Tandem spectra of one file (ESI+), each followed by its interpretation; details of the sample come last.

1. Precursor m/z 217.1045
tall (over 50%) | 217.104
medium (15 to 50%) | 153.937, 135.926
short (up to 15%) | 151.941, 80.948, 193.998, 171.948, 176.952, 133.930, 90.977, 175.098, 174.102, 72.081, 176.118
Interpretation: Reads as inorganic or metal-containing ion. Confidence 0.80. Observed at 9.1 min.

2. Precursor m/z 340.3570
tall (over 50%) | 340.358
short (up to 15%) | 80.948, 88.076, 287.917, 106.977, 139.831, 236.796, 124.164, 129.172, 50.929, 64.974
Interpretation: Composition C22H46NO+; not identified further. A better scan would help confirm this. Observed at 9.2 min.

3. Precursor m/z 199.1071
tall (over 50%) | 74.097 [C4H12N+]
medium (15 to 50%) | 100.076 [C5H10NO+ loss of C4H5NO2], 152.082, 132.990, 158.153, 163.086 [C9H11N2O+ loss of 2 H2O], 121.076 [C7H9N2+ loss of C2H6O3], 181.097 [C9H13N2O2+ loss of H2O], 130.974, 80.948, 199.109 [C9H15N2O3+ precursor]
short (up to 15%) | 171.088, 181.072, 114.980
Interpretation: Ion C9H15N2O3+, likely [M+H]+ of C9H14N2O3; structure open. Confidence 0.72. Observed at 9.2 min.
Possible structures for C9H14N2O3 [M+H]+ (probability): 2-Methyl-3-(2',3',4'-trihydroxybutyl)pyrazine, Cc1nccnc1CC(O)C(O)CO 49%; other 51%

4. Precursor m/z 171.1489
tall (over 50%) | 171.149 [C9H19N2O+ precursor], 89.071 [C3H9N2O+ loss of C6H10], 100.076 [C5H10NO+ loss of C4H9N]
medium (15 to 50%) | 72.045 [C3H6NO+ loss of C6H13N], 130.050, 84.044 [C4H6NO+ loss of C5H13N]
short (up to 15%) | 125.071, 83.085 [C6H11+ loss of C3H8N2O], 130.061, 112.076 [C6H10NO+ loss of C3H9N], 126.091 [C7H12NO+ loss of C2H7N], 59.061 [C2H7N2+], 111.092 [C6H11N2+ loss of C3H8O], 108.042
Interpretation: [M+H]+ of C9H18N2O; a weak lead is 3-Cyclohexyl-1,1-dimethylurea, CN(C)C(=O)NC1CCCCC1 or something close to it. Confidence 0.56. Observed at 9.2 min.
Possible structures for C9H18N2O [M+H]+ (probability): 3-Cyclohexyl-1,1-dimethylurea, CN(C)C(=O)NC1CCCCC1 44%; other 56%

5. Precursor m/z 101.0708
tall (over 50%) | 59.061 [C2H7N2+ loss of C2H2O], 61.040
short (up to 15%) | 60.045 [C2H6NO+ loss of C2H3N], 101.071 [C4H9N2O+ precursor]
Interpretation: Tentative composition C4H9N2O+. Confidence 0.80. Observed at 9.2 min.

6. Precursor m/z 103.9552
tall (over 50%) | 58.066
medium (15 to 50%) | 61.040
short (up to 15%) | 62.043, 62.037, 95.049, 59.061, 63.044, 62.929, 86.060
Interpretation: No formula scored well. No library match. Observed at 9.3 min.

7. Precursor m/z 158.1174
tall (over 50%) | 112.112 [C7H14N+ loss of CH2O2], 114.066, 158.118 [C8H16NO2+ precursor]
medium (15 to 50%) | 86.096 [C5H12N+ loss of C3H4O2], 102.091 [C5H12NO+ loss of C3H4O], 83.049 [C5H7O+ loss of C3H9NO], 112.076 [C6H10NO+ loss of C2H6O], 56.050 [C3H6N+], 98.060 [C5H8NO+ loss of C3H8O], 70.065 [C4H8N+ loss of C4H8O2], 59.061, 116.071 [C5H10NO2+ loss of C3H6], 102.055 [C4H8NO2+ loss of C4H8]
short (up to 15%) | 99.055
Interpretation: Ion C8H16NO2+, likely [M+H]+ of C8H15NO2; structure open. Confidence 0.89. Observed at 9.2 min.

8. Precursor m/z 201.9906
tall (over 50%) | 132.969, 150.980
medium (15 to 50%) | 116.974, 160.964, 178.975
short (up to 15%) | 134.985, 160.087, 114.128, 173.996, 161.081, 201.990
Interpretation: Reads as inorganic or metal-containing ion. Confidence 0.80. Observed at 9.3 min.

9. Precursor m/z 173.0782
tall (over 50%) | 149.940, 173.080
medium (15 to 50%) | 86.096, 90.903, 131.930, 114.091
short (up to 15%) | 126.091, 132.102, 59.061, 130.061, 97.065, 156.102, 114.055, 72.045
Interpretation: Reads as inorganic or metal-containing ion. A better scan would help confirm this. Confidence 0.78. Observed at 9.1 min.

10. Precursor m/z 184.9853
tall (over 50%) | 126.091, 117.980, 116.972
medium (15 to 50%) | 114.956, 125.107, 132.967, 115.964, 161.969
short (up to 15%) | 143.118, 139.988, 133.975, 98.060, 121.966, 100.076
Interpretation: Reads as inorganic or metal-containing ion. Confidence 0.80. Observed at 9.2 min.

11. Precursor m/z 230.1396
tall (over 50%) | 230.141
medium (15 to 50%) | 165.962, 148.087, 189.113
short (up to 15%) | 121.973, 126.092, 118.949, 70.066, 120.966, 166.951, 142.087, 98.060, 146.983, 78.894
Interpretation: Composition C12H16N5+; not identified further. This ion alone may not settle the call. Observed at 9.3 min.

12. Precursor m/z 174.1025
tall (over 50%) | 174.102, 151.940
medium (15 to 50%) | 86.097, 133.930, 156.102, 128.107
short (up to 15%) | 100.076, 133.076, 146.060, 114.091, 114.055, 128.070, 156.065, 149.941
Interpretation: Tentative composition C10H12N3+. The call may need more than this one scan. Observed at 9.2 min.

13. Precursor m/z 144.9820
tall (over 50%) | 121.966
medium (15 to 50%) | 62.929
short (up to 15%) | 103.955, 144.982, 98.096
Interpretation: Reads as inorganic or metal-containing ion. Confidence 0.80. Observed at 9.3 min.

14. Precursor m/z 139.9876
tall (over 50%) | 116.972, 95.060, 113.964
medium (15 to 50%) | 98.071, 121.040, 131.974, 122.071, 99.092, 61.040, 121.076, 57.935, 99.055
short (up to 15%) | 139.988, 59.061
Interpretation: Reads as inorganic or metal-containing ion. A better scan would help confirm this. Confidence 0.78. Observed at 9.2 min.

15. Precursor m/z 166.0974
tall (over 50%) | 124.087 [C6H10N3+ loss of C2H2O], 166.097 [C8H12N3O+ precursor]
medium (15 to 50%) | 125.082, 83.060 [C4H7N2+ loss of C4H5NO], 148.087 [C8H10N3+ loss of H2O]
short (up to 15%) | 125.071 [C6H9N2O+ loss of C2H3N], 120.081, 149.082, 59.061 [C2H7N2+], 149.071 [C8H9N2O+ loss of NH3], 107.060 [C6H7N2+ loss of C2H5NO], 84.044, 126.066, 84.064
Interpretation: Ion C8H12N3O+, likely [M+H]+ of C8H11N3O; structure open. Confidence 0.88. Observed at 9.4 min.
Possible structures for C8H11N3O [M+H]+ (probability): N-(2,5-dimethylpyrimidin-4-yl)acetamide, CC(=O)Nc1nc(C)ncc1C (in silico) 9%; CC(=O)Nc1cnc(C)nc1C (in silico) 4%; CC(=O)Nc1nc(C)cnc1C (in silico) 4%; other 83%

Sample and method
Source: Homo sapiens
Acquired on: Q Exactive
Study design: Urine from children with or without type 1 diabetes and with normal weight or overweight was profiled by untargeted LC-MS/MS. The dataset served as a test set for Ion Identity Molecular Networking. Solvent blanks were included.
Clinical group: type 1 diabetes, overweight
Method: C18 RP-UHPLC, positive mode, Q Exactive
Material: urine
Data set: IIN - Seed Urine Data
Accession: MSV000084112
